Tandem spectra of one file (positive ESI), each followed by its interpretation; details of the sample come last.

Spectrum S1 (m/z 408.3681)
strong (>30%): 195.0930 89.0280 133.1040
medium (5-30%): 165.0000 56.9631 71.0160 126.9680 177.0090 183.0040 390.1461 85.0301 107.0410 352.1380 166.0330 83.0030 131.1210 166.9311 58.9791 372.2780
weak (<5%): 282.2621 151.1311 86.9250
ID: Ion formula C22H50NO5+; adduct and structure open. This scan alone may not settle the call. Much of the strong signal is not assigned to this ion. Elutes at 17.0 min.

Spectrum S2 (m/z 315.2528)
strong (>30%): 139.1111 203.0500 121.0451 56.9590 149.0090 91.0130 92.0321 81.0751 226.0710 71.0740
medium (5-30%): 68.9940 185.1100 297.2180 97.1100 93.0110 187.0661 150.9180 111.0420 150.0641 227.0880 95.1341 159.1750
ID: Ion formula C18H35O4+; adduct and structure open. Much of the strong signal is not assigned to this ion. Elutes at 17.0 min.

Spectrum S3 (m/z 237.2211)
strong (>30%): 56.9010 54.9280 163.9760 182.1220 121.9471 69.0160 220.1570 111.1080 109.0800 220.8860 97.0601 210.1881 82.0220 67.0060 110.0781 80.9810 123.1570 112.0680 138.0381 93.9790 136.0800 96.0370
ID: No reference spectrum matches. No formula scored well. Elutes at 17.0 min.

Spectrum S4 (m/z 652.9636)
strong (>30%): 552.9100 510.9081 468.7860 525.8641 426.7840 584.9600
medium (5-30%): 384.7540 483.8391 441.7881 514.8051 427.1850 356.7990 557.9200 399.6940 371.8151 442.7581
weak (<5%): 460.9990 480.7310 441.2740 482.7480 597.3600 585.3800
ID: Likely inorganic or metal-containing ion. (p = 0.65). Elutes at 17.0 min.

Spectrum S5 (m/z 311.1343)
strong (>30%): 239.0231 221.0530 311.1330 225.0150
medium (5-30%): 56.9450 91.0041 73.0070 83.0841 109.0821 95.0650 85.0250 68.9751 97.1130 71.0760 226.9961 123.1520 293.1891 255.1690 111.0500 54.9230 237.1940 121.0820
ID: Likely metal adduct ion. This scan alone may not settle the call. (p = 0.85). Elutes at 17.0 min.

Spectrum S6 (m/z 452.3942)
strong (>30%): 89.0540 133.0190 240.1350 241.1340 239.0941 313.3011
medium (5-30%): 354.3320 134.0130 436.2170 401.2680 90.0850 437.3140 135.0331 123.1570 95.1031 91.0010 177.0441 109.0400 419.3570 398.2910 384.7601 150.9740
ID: Ion formula C24H54NO6+; adduct and structure open. This scan alone may not settle the call. Much of the strong signal is not assigned to this ion. Elutes at 17.0 min.

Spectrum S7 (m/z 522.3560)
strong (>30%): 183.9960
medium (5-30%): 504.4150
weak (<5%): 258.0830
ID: Tentative composition C26H53NO7P+. This scan alone may not settle the call. Elutes at 17.0 min.

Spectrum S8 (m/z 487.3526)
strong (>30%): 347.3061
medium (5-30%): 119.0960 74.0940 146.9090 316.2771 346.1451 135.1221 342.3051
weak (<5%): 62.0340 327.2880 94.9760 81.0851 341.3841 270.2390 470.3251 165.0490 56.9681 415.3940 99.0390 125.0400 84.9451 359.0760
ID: Tentative composition C29H47N2O4+. Elutes at 17.0 min.

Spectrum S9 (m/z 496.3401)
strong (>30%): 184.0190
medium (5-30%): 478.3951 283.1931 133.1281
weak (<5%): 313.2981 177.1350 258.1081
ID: Tentative composition C24H51NO7P+. This scan alone may not settle the call. Much of the strong signal is not assigned to this ion. Elutes at 17.0 min.

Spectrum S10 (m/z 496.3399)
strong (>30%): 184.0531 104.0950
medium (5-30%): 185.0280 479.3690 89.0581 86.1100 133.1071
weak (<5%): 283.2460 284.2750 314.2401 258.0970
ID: Ion formula C24H51NO7P+; adduct and structure open. This scan alone may not settle the call. Much of the strong signal is not assigned to this ion. Elutes at 17.0 min.

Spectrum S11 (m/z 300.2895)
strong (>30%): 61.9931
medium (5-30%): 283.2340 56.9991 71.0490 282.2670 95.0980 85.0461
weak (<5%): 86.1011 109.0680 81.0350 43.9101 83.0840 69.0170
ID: Tentative composition C18H38NO2+. Much of the strong signal is not assigned to this ion. Elutes at 17.0 min.

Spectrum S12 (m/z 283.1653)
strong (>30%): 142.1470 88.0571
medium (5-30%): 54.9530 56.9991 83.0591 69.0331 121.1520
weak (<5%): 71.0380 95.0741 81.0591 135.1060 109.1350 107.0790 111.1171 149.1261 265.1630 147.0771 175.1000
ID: Tentative composition C14H23N2O4+. This scan alone may not settle the call. Elutes at 17.0 min.

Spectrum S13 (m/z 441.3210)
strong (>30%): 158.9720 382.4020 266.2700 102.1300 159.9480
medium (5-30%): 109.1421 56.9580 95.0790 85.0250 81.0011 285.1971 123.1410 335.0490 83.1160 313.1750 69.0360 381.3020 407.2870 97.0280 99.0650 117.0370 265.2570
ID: Ion formula C25H45O6+; adduct and structure open. This scan alone may not settle the call. Much of the strong signal is not assigned to this ion. Elutes at 17.0 min.

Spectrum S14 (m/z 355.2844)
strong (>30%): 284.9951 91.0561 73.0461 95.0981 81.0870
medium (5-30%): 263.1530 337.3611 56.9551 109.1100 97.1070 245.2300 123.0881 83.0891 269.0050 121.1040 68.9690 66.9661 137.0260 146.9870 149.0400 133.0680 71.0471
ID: Ion formula C21H39O4+; adduct and structure open. This scan alone may not settle the call. Much of the strong signal is not assigned to this ion. Elutes at 17.0 min.

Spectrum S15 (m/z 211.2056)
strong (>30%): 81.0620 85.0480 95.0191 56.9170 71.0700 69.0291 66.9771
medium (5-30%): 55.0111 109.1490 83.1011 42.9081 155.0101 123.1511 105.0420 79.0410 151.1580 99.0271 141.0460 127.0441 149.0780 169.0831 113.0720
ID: Ion formula C14H27O+; adduct and structure open. This scan alone may not settle the call. Much of the strong signal is not assigned to this ion. Elutes at 17.0 min.

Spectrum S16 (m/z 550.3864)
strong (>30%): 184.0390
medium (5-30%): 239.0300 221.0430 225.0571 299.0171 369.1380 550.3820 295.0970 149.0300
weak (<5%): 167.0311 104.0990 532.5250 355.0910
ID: Tentative composition C28H57NO7P+. Elutes at 17.0 min.

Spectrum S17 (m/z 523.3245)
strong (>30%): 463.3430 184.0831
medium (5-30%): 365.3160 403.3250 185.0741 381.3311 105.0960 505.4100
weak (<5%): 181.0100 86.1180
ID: Ion formula C27H48NaO8+; adduct and structure open. This scan alone may not settle the call. Elutes at 17.0 min.

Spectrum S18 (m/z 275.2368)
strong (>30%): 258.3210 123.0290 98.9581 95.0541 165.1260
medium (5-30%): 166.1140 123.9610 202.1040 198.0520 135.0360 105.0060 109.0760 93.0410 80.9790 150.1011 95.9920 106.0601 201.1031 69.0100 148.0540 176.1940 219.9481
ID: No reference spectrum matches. No formula scored well. Elutes at 17.0 min.

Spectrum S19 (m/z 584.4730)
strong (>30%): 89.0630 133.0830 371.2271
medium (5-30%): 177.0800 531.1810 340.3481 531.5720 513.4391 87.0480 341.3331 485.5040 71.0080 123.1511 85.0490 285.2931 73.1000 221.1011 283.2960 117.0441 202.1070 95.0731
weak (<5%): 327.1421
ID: Ion C30H66NO9+, likely [M+NH4]+ of C30H62O9; structure open. Much of the strong signal is not assigned to this ion. Elutes at 17.0 min.

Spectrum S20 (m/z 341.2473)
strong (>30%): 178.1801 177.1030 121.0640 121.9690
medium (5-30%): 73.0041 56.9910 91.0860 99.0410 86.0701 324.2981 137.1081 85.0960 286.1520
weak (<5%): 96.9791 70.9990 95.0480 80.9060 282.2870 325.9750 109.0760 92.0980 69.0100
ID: Ion formula C23H33O2+; adduct and structure open. This scan alone may not settle the call. Much of the strong signal is not assigned to this ion. Elutes at 17.0 min.

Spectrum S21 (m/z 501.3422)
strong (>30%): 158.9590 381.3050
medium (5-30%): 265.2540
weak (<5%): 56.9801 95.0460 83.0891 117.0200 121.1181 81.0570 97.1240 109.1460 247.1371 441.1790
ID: Ion formula C27H49O8+; adduct and structure open. This scan alone may not settle the call. Much of the strong signal is not assigned to this ion. Elutes at 17.0 min.

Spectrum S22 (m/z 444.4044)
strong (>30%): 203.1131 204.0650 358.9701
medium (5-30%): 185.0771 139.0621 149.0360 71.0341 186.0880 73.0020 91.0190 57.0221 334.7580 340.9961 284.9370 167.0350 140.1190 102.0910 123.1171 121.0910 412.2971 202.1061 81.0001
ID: Tentative composition C26H54NO4+. This scan alone may not settle the call. Much of the strong signal is not assigned to this ion. Elutes at 17.0 min.

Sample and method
Sample origin: Homo sapiens
Mass spectrometer: Orbitrap Eclipse
Preparation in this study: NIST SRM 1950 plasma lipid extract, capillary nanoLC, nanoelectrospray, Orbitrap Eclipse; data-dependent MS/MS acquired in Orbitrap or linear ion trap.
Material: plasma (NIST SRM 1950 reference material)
Method: MS/MS in quadrupole linear ion trap
Dataset: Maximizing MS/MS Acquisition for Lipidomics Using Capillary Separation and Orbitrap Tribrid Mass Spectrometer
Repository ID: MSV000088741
